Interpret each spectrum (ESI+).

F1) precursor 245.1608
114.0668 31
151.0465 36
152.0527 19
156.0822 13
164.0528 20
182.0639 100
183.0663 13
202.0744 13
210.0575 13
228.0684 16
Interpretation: Ion C10H21N4O3+, likely [M+H]+ of C10H20N4O3; structure open. Some main peaks are unassigned, so the spectrum may be mixed. Eluted at 3.3 min.

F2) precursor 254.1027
94.0289 12 C5H4NO+ (loss of C7H12O4)
101.0604 8 C5H9O2+ (loss of C7H7NO3)
112.0396 83 C5H6NO2+ (loss of C7H10O3)
112.1131 7
122.0243 30 C6H4NO2+ (loss of C6H12O3)
123.0292 6
136.0742 7
140.0346 100 C6H6NO3+ (loss of C6H10O2)
154.0515 20
225.0906 8
Interpretation: Ion C12H16NO5+, likely [M+H]+ of C12H15NO5; structure open. Eluted at 3.4 min.

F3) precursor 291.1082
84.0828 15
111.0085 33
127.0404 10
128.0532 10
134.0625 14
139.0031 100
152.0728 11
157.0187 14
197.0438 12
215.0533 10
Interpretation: By mass alone: 111.0085 C5H3O3+. Eluted at 3.4 min.

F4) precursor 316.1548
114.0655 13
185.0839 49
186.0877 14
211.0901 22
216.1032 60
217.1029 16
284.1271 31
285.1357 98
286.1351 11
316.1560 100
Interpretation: No annotation. Eluted at 3.5 min.

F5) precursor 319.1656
84.0814 8 C5H10N+
110.0706 9
119.0594 16
159.1153 7
203.0885 6
219.0855 5
219.1135 70 C12H15N2O2+ (loss of C5H8O2)
220.1168 7
317.1561 9
319.1657 100 C17H23N2O4+ precursor
Interpretation: Tentative composition C17H23N2O4+. Eluted at 3.6 min.

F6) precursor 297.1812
80.0496 7 C5H6N+
101.0591 7 C5H9O2+ (loss of C10H16N2O2)
120.0801 5 C8H10N+ (loss of C7H15NO4)
149.1090 3
180.1026 100 C10H14NO2+ (loss of C5H11NO2)
181.1051 12
197.1332 4
295.1647 6
295.2032 3
297.1814 39 C15H25N2O4+ precursor
Interpretation: Ion C15H25N2O4+, likely [M+H]+ of C15H24N2O4; structure open. A better scan would help confirm this. Eluted at 3.7 min.

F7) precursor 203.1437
91.0556 14
105.0696 12 C8H9+ (loss of C6H10O)
117.0711 7 C9H9+ (loss of C5H10O)
119.0857 100 C9H11+ (loss of C5H8O)
129.0681 13
131.0856 11 C10H11+ (loss of C4H8O)
144.0929 28 C11H12+•
159.1187 51
160.1198 8
174.0890 8
Interpretation: Ion formula C14H19O+; adduct and structure open. A better scan would help confirm this. Eluted at 4.2 min.

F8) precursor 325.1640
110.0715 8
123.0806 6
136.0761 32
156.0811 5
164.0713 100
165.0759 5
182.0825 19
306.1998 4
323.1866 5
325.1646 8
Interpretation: Tentative composition C15H26NaO6+. This ion alone may not settle the call. Some main peaks are unassigned, so the spectrum may be mixed. Eluted at 4.3 min.

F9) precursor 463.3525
110.0726 7
112.0754 5 C6H10NO+
156.0769 10
157.1035 5
159.1178 9 C12H15+
428.3167 16 C27H42NO3+ (loss of H2O + NH3)
446.3284 100 C27H44NO4+ (loss of NH3)
447.3317 35
448.3393 25
463.3564 42 C27H47N2O4+ precursor
Interpretation: Tentative composition C27H47N2O4+. A better scan would help confirm this. Eluted at 4.7 min.

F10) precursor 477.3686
149.1321 9 C11H17+
159.1190 15
180.1025 9 C10H14NO2+
307.2415 9
335.2374 9
460.3452 45 C28H46NO4+ (loss of NH3)
461.3491 12
462.3531 12
475.2672 8
477.3701 100 C28H49N2O4+ precursor
Interpretation: Tentative composition C28H49N2O4+. Eluted at 4.8 min.

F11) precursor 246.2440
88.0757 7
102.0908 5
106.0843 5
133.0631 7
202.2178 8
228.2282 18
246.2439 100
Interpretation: Ion formula C14H32NO2+; adduct and structure open. A better scan would help confirm this. Eluted at 5.2 min.

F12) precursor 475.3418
133.1006 44 C10H13+
157.1022 43 C12H13+
159.1172 93 C12H15+
161.1339 72
173.1339 91
199.1491 56 C15H19+
201.1637 39 C15H21+
397.2735 100 C26H37O3+ (loss of C3H10O2)
437.3049 47
455.3166 85
Interpretation: Tentative composition C29H47O5+. Eluted at 5.7 min.

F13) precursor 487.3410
161.1336 11 C12H17+
173.1323 10 C13H17+
175.1494 9 C13H19+
187.1475 16
189.1634 13 C14H21+
233.1555 15
235.1696 9 C15H23O2+
441.3407 11
485.2894 20
487.3420 100 C30H47O5+ precursor
Interpretation: Ion formula C30H47O5+; adduct and structure open. A better scan would help confirm this. Eluted at 5.7 min.

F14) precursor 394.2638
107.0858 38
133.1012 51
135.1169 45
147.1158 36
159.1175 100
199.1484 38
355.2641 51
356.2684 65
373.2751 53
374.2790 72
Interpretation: By mass alone: 159.1175 C12H15+, 135.1169 C10H15+, 133.1012 C10H13+, 107.0858 C8H11+. Eluted at 6.1 min.

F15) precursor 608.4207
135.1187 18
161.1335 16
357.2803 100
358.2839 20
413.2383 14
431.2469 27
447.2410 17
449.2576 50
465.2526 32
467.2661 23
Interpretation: By mass alone: 161.1335 C12H17+. Eluted at 6.1 min.

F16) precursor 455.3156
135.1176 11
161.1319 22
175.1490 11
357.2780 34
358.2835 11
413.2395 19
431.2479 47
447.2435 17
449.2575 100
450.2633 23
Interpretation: By mass alone: 135.1176 C10H15+. Eluted at 6.2 min.

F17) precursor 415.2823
121.1010 10 C9H13+
135.1171 19 C10H15+
147.1173 23 C11H15+
149.1328 13 C11H17+
161.1327 17 C12H17+
339.2715 9
357.2779 48
358.2803 10
413.2668 100
415.2773 14
Interpretation: Ion formula C24H40NaO4+; adduct and structure open. Likely class: Steroids and steroid derivatives. Eluted at 6.3 min.

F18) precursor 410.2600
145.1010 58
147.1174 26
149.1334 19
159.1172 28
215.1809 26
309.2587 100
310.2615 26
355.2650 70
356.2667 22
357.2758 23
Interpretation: By mass alone: 159.1172 C12H15+, 149.1334 C11H17+, 147.1174 C11H15+, 145.1010 C11H13+. Eluted at 6.3 min.

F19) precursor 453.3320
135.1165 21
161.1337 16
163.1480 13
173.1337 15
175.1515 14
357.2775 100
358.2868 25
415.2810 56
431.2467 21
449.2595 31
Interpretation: By mass alone: 173.1337 C13H17+, 163.1480 C12H19+, 161.1337 C12H17+, 135.1165 C10H15+. Eluted at 6.7 min.

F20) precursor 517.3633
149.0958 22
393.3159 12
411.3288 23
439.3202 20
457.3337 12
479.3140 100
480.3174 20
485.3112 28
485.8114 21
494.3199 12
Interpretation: Unknown. Eluted at 6.9 min.

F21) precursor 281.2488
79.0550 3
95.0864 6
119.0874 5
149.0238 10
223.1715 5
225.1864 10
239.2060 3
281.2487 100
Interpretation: Ion C18H33O2+, likely [M+H]+ of C18H32O2; structure open. Eluted at 7.5 min.

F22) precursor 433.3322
147.1172 15 C11H15+
161.1329 16 C12H17+
173.1337 10 C13H17+
255.2113 100 C19H27+ (loss of C8H18O4)
256.2149 21
273.2217 90 C19H29O+ (loss of C8H16O3)
274.2253 15
357.2797 6 C24H37O2+ (loss of C3H8O2)
415.3231 17 C27H43O3+ (loss of H2O)
433.3305 7 C27H45O4+ precursor
Interpretation: [M+H]+ of C27H44O4; a weak lead is Barbourgenin, CC1C2C(CC3C4CCC5CC(O)CCC5(C)C4CCC32C)OC12CCC(CO)CO2 or something close to it. Eluted at 7.6 min.

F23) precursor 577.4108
99.1161 9 C7H15+
127.1116 26 C8H15O+
159.1170 20 C12H15+
187.1355 17
337.2545 26
338.2542 9
355.2646 100 C24H35O2+
356.2688 29
373.2754 16 C24H37O3+
391.2851 8 C24H39O4+ (loss of C10H18O3)
Interpretation: Tentative composition C34H57O7+. Eluted at 7.8 min.

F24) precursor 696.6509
311.2955 100 C20H39O2+
312.2976 29
696.6511 27 C43H86NO5+ precursor
Interpretation: Tentative composition C43H86NO5+. Eluted at 8.3 min.
Chance of each structure for C43H86NO5 [M]+: 2-hydroxyethyl-methyl-bis(2-octadecanoyloxyethyl)azanium, CCCCCCCCCCCCCCCCCC(=O)OCC[N+](C)(CCO)CCOC(=O)CCCCCCCCCCCCCCCCC (48%); something else (52%)

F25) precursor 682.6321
132.1020 5 C6H14NO2+
311.2961 100 C20H39O2+
312.2995 18
398.3641 36 C24H48NO3+
399.3628 10
679.4612 8
682.6335 57 C42H84NO5+ precursor
Interpretation: [M+H]+ of C42H83NO5; a weak lead is CCCCCCCCCCCCCCCCCC(=O)OCCN(CCO)CCOC(=O)CCCCCCCCCCCCCCCCC or something close to it. Likely class: Fatty Acyls. Eluted at 8.9 min.
Chance of each structure for C42H83NO5 [M+H]+: CCCCCCCCCCCCCCCCCC(=O)OCCN(CCO)CCOC(=O)CCCCCCCCCCCCCCCCC (41%); something else (59%)

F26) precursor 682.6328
311.2514 5
311.2959 100 C20H39O2+
312.2964 21
398.3617 48 C24H48NO3+
399.3668 9
400.3760 3
416.3764 5 C24H50NO4+
680.4722 3
682.6367 65 C42H84NO5+ precursor
Interpretation: [M+H]+ of C42H83NO5; a weak lead is CCCCCCCCCCCCCCCCCC(=O)OCCN(CCO)CCOC(=O)CCCCCCCCCCCCCCCCC or something close to it. Likely class: Fatty Acyls. Eluted at 9.5 min.
Chance of each structure for C42H83NO5 [M+H]+: CCCCCCCCCCCCCCCCCC(=O)OCCN(CCO)CCOC(=O)CCCCCCCCCCCCCCCCC (46%); something else (54%)

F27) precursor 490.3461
305.1331 32
306.1356 5
307.1049 5
361.1934 100 C21H30O3P+ (loss of C8H19N)
362.1983 26
417.2576 32 C25H38O3P+ (loss of C4H11N)
418.2576 13
473.3183 12 C29H46O3P+ (loss of NH3)
474.3222 10
487.3242 5
Interpretation: Tentative composition C29H49NO3P+. This ion alone may not settle the call. Eluted at 9.7 min.

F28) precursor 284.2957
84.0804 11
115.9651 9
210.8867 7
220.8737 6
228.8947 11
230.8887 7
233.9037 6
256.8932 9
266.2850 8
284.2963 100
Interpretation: Tentative composition C18H38NO+. Eluted at 9.7 min.

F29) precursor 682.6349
190.9051 9
309.2804 8 C20H37O2+
311.2967 100 C20H39O2+
312.2999 20
398.3652 58 C24H48NO3+
399.3682 16
416.3795 5
679.4608 14
682.6345 54 C42H84NO5+ precursor
Interpretation: [M+H]+ of C42H83NO5; a weak lead is CCCCCCCCCCCCCCCCCC(=O)OCCN(CCO)CCOC(=O)CCCCCCCCCCCCCCCCC or something close to it. Likely class: Fatty Acyls. Eluted at 10.2 min.
Chance of each structure for C42H83NO5 [M+H]+: CCCCCCCCCCCCCCCCCC(=O)OCCN(CCO)CCOC(=O)CCCCCCCCCCCCCCCCC (41%); something else (59%)

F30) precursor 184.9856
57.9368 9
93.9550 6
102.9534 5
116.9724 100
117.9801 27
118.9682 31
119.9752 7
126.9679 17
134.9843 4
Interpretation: Likely inorganic or metal-containing ion. Eluted at 10.2 min.

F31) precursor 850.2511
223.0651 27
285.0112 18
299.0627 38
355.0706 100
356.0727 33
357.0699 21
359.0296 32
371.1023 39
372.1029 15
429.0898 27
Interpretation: Likely siloxane background ion. Eluted at 10.8 min.

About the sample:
Organism or sample type: Rattus norvegicus
Acquired on: impact
Sample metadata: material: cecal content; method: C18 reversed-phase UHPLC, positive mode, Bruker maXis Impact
Keywords: GNPS, Metabolomics
Accession: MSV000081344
